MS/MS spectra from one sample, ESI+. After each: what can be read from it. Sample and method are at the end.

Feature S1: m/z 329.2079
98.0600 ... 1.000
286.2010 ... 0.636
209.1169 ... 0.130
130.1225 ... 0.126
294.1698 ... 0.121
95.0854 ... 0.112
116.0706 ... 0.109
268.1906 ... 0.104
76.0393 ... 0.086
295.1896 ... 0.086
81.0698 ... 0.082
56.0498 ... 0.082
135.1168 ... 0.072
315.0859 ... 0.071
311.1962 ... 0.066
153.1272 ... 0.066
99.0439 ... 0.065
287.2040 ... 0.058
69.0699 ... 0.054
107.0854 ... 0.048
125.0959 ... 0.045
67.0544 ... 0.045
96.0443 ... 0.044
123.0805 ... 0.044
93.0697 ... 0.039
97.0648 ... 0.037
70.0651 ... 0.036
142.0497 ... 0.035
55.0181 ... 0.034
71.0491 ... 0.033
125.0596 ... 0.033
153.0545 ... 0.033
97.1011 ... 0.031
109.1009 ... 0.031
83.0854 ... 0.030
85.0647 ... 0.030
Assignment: Neutral losses: H2O + NH3 to 294.1698, HNCO to 286.2010. By mass alone: 135.1168 C10H15+, 130.1225 C7H16NO+, 116.0706 C5H10NO2+, 98.0600 C5H8NO+, 95.0854 C7H11+, 81.0698 C6H9+, 76.0393 C2H6NO2+, 56.0498 C3H6N+. Observed at 4.3 min.

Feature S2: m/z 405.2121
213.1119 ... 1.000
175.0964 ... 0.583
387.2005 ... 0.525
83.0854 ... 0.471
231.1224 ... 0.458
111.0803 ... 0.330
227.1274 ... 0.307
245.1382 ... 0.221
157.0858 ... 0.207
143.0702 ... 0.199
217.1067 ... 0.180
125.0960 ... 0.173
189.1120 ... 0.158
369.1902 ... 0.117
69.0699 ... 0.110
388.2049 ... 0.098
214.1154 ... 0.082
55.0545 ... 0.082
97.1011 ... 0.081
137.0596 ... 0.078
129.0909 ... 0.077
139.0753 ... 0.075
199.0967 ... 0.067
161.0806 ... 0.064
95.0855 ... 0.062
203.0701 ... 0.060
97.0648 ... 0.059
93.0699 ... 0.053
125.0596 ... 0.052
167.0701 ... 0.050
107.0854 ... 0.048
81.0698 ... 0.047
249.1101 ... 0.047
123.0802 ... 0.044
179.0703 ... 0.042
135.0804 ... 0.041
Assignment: Neutral losses: H2O to 387.2005, 2 H2O to 369.1902. Tentative composition C19H33O9+. Observed at 4.3 min.

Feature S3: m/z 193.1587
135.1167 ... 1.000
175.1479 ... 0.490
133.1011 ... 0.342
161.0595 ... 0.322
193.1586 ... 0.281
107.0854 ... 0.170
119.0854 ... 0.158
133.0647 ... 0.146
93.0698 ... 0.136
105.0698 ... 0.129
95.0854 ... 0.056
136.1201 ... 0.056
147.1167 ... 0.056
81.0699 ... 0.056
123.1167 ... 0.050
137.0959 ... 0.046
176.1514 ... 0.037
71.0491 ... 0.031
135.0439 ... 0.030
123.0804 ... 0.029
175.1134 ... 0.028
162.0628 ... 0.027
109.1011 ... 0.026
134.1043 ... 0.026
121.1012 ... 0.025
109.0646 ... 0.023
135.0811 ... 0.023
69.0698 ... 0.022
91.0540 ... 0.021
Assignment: Neutral losses: H2O to 175.1479. Assigned ions: 175.1479 C13H19+, 135.1167 C10H15+. Ion C13H21O+, likely [M+H]+ of C13H20O; structure open. (p = 0.80). Observed at 4.3 min.
Candidates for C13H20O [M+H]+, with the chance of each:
- Ionone, CC(=O)C=CC1C(C)=CCCC1(C)C (0.05)
- 1-(3-methyl-6-prop-1-en-2-ylcyclohex-2-en-1-yl)propan-2-one, C=C(C)C1CCC(C)=CC1CC(C)=O (0.05)
- pseudoionone, CC(=O)C=CC=C(C)CCC=C(C)C (0.04)
- other (0.86)

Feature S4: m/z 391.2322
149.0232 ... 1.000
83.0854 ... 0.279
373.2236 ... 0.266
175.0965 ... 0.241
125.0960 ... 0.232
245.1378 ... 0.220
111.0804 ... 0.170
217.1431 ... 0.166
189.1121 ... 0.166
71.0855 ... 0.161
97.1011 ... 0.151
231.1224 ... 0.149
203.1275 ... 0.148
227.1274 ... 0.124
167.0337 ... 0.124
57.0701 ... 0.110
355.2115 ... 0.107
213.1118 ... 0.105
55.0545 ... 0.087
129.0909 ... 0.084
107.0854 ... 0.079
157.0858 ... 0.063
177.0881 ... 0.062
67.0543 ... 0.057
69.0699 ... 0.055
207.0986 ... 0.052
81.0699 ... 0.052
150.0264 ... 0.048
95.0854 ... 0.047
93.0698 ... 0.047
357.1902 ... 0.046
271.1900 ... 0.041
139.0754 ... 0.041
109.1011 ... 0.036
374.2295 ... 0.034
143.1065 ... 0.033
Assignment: Neutral losses: 2 H2O to 355.2115. Tentative composition C19H35O8+. Observed at 4.4 min.

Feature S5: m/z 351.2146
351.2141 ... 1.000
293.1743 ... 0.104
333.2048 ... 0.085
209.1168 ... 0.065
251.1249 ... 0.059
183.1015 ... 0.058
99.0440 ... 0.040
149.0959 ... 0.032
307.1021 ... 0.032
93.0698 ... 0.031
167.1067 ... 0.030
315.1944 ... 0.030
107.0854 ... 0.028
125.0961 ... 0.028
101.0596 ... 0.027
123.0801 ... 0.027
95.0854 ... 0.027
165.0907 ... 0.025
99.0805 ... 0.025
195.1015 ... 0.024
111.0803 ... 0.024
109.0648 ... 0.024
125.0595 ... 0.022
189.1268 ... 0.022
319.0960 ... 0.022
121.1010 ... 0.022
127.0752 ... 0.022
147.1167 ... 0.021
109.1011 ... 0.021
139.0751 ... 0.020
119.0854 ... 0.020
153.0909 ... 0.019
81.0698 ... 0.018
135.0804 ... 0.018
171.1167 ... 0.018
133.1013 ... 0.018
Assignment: Neutral losses: H2O to 333.2048, 2 H2O to 315.1944. By mass alone: 167.1067 C10H15O2+, 149.0959 C10H13O+, 125.0961 C8H13O+, 123.0801 C8H11O+, 107.0854 C8H11+, 101.0596 C5H9O2+, 99.0440 C5H7O2+, 93.0698 C7H9+. Observed at 4.4 min.

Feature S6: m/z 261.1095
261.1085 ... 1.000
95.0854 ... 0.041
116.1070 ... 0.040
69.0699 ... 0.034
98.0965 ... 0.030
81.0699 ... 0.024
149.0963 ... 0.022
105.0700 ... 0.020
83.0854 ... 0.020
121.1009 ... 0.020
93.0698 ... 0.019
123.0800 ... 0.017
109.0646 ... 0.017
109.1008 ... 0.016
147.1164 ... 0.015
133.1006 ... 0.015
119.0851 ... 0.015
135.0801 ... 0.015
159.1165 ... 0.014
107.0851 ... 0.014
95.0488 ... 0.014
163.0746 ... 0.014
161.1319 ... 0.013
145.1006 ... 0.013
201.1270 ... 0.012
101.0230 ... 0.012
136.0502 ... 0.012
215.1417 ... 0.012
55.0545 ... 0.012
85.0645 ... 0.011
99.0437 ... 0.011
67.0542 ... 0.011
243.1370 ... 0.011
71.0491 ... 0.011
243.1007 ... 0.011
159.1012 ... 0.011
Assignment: Ion C13H18NaO4+, likely [M+Na]+ of C13H18O4; structure open. A better scan would help confirm this. (p = 0.86). Observed at 4.4 min.

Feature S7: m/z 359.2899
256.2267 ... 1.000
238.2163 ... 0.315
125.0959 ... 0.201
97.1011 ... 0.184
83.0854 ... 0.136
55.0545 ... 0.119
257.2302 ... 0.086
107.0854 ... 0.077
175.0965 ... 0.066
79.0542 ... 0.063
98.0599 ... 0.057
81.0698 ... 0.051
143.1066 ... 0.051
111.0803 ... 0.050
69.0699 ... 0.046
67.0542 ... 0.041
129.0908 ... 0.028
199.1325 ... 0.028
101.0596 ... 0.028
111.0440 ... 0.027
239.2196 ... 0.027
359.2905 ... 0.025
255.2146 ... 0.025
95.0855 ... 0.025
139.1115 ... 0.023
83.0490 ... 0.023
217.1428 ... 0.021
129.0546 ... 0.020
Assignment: Formula candidates: C19H39N2O4+ (score 0.62, explains 95%). If right, neutral C19H38N2O4, [M+H]+. If C19H39N2O4+: fragment formulas: 256.2267 C15H30NO2+, 238.2163 C15H28NO+, 125.0959 C8H13O+, 97.1011 C7H13+. Observed at 4.4 min.

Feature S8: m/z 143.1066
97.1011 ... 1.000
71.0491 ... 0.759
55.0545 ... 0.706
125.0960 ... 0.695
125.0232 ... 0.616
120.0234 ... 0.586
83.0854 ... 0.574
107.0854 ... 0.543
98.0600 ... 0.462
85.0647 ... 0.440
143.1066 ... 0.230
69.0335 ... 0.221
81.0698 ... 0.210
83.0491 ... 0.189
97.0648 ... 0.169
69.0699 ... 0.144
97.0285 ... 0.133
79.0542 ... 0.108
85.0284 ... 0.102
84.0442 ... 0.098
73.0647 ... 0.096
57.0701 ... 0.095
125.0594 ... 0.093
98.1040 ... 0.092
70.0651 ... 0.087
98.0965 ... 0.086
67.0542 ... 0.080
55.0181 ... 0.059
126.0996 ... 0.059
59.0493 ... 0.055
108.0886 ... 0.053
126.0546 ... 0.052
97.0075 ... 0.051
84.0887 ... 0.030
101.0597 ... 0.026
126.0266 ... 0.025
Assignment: Neutral losses: H2O to 125.0960, 2 H2O to 107.0854, CH2O2 to 97.1011, C2H4O2 to 83.0854. Fragments: 97.1011 C7H13+, 71.0491 C4H7O+, 55.0545 C4H7+. Ion C8H15O2+, likely [M+H]+ of C8H14O2; structure open. (p = 0.76). Observed at 4.4 min.

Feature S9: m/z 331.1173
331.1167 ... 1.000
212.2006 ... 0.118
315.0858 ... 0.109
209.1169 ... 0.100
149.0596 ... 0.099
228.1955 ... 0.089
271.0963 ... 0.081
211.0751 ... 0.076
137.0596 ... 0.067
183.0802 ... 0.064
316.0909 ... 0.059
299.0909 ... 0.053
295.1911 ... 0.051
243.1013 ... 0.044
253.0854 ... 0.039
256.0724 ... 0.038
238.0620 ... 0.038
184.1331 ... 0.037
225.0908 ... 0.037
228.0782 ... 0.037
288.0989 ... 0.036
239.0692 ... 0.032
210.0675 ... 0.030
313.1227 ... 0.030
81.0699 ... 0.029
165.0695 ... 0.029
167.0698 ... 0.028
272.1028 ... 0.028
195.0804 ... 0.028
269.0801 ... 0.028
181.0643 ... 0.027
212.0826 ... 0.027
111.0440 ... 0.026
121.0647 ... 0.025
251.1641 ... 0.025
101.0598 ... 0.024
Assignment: Neutral losses: CH4O to 299.0909, C2H4O2 to 271.0963. Ion C18H19O6+, likely [M+H]+ of C18H18O6; structure open. A better scan would help confirm this. (p = 0.86). Observed at 4.4 min.

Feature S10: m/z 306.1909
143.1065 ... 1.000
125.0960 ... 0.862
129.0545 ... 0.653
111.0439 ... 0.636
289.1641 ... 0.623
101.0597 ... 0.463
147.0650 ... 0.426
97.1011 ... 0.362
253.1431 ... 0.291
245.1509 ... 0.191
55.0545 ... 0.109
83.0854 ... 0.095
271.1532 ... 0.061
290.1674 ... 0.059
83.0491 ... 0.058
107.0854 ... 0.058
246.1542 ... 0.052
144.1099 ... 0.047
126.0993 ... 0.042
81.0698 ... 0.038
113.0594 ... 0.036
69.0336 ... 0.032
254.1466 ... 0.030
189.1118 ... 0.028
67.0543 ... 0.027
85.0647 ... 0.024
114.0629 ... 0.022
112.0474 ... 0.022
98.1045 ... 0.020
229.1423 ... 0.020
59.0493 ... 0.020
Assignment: Neutral losses: NH3 to 289.1641. Tentatively Mono(2-ethyl-5-carboxypentyl) adipate, CCC(CCCC(=O)O)COC(=O)CCCCC(=O)O or a related isomer (C14H24O6, [M+NH4]+). (p = 0.51). Observed at 4.4 min.
Candidates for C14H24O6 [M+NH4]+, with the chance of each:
- Mono(2-ethyl-5-carboxypentyl) adipate, CCC(CCCC(=O)O)COC(=O)CCCCC(=O)O (0.11)
- 2-hydroxy-2-(4-hydroxyheptyl)-1,3-dioxonane-4,9-dione, CCCC(O)CCCC1(O)OC(=O)CCCCC(=O)O1 (0.04)
- other (0.85)

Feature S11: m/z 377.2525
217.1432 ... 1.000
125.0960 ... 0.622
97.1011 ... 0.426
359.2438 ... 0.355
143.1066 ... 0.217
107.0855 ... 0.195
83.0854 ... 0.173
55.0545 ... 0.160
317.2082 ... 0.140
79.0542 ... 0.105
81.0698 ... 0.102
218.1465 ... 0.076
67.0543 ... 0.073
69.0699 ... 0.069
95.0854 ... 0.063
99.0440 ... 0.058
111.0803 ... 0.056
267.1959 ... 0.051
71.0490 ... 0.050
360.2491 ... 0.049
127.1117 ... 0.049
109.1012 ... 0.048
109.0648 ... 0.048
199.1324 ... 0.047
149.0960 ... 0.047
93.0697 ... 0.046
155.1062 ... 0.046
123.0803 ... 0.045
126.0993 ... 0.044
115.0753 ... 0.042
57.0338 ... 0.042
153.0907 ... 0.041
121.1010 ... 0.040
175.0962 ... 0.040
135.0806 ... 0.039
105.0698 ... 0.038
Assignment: Main product ions: 217.1432 C11H21O4+, 125.0960 C8H13O+, 97.1011 C7H13+. Tentative composition C19H37O7+. Observed at 4.4 min.

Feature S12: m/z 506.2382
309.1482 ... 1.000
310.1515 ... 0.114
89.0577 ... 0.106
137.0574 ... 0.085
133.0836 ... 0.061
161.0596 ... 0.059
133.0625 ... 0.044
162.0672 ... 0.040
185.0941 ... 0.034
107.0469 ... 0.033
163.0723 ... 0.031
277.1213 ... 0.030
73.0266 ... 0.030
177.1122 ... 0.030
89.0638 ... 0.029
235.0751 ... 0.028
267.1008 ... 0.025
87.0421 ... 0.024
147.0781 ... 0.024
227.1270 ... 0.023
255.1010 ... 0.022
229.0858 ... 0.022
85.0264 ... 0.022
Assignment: Ion C26H36NO9+, likely [M+NH4]+ of C26H32O9; structure open. A better scan would help confirm this. (p = 0.85). Observed at 4.4 min.

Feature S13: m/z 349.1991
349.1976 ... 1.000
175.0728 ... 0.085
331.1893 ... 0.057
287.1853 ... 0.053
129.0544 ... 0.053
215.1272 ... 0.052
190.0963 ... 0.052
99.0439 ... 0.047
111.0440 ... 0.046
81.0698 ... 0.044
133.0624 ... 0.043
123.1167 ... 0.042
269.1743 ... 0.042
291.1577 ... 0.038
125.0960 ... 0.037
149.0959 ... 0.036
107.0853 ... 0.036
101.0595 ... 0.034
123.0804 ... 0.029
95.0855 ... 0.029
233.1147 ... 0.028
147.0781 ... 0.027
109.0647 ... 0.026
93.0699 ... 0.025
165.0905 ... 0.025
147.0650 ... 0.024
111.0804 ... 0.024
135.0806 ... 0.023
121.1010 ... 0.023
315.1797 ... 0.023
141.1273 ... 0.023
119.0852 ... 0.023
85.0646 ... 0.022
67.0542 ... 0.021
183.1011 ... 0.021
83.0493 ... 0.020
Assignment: Neutral losses: H2O to 331.1893. By mass alone: 149.0959 C10H13O+, 129.0544 C6H9O3+, 125.0960 C8H13O+, 123.1167 C9H15+, 111.0440 C6H7O2+, 107.0853 C8H11+, 99.0439 C5H7O2+, 81.0698 C6H9+. Observed at 4.4 min.

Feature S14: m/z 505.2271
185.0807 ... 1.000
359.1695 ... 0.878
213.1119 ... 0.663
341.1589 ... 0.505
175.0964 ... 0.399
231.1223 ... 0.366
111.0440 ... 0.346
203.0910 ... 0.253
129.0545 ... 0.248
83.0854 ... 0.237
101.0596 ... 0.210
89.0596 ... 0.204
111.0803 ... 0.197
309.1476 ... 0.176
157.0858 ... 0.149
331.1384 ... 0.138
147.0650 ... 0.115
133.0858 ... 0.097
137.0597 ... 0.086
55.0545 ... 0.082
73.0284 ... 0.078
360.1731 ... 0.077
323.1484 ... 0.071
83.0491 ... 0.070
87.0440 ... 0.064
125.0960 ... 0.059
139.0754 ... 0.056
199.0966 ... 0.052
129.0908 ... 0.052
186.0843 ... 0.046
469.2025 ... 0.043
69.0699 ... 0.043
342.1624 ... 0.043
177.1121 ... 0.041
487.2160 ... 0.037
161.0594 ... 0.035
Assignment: Neutral losses: C6H10O4 to 359.1695. Main product ions: 359.1695 C17H27O8+, 213.1119 C11H17O4+, 185.0807 C9H13O4+. Tentative composition C23H37O12+. Observed at 4.4 min.

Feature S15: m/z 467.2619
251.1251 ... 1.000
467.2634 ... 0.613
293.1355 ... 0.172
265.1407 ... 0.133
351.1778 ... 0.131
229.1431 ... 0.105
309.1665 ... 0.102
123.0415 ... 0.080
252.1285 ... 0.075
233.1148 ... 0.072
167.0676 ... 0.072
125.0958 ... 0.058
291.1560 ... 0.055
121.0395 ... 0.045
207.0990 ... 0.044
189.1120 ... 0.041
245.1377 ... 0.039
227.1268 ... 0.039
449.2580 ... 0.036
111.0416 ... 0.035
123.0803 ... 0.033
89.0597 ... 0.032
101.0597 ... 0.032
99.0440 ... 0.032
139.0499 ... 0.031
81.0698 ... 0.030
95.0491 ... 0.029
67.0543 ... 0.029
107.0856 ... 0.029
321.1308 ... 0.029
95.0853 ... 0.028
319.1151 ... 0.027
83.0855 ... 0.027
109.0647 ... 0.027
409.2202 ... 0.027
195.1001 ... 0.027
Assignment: Tentative composition C23H40NaO8+. A better scan would help confirm this. (p = 0.58). Observed at 4.4 min.

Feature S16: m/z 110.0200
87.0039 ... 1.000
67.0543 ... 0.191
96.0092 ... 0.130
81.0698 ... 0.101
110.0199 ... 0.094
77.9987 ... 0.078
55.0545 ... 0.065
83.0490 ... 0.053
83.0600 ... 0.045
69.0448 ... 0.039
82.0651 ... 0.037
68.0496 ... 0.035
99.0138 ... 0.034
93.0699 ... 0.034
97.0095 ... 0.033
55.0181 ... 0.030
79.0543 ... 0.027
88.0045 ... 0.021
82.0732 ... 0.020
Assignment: Probably not a sample metabolite as such: magnesium adduct ion, MgC2H4N3O+. A better scan would help confirm this. (p = 0.89). Observed at 4.5 min.

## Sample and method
Source given for the study: built environment
MS platform: Q Exactive
Preparation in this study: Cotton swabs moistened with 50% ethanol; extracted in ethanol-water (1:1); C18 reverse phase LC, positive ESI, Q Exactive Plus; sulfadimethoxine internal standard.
Sample: surface location: door_handle_lab; material: metal surface swab; setting: research building; method: C18 positive ESI Q Exactive Plus; extract: 50% ethanol
Project: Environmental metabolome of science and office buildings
